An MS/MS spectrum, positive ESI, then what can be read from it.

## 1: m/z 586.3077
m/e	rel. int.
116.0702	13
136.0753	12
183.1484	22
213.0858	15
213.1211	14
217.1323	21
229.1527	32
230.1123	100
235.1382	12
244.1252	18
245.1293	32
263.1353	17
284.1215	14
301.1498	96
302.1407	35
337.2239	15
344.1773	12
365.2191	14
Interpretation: Ion formula probably C26H44N5O10+. The call may need more than this one scan. Retention time: 3.4 min.
Annotated peaks: m/z 116.0702 C5H10NO2+; m/z 136.0753 C8H10NO+; m/z 183.1484 C10H19N2O+; m/z 213.0858 C9H13N2O4+; m/z 217.1323 C13H17N2O+; m/z 229.1527 C11H21N2O3+; m/z 230.1123 C9H16N3O4+; m/z 235.1382 C8H19N4O4+; m/z 244.1252 C5H18N5O6+; m/z 263.1353 C9H19N4O5+

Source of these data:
Sample origin: Staphylococcus epidermidis
Mass spectrometer: maXis
Preparation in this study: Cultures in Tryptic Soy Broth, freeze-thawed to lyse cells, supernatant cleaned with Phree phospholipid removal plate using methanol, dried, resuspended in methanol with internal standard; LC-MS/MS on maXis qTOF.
Sample metadata: material: bacterial culture supernatant extract; medium: Tryptic Soy Broth; extract: methanol; setting: healthy human skin isolate
Data set: Staphylococcus healthy skin isolates
MassIVE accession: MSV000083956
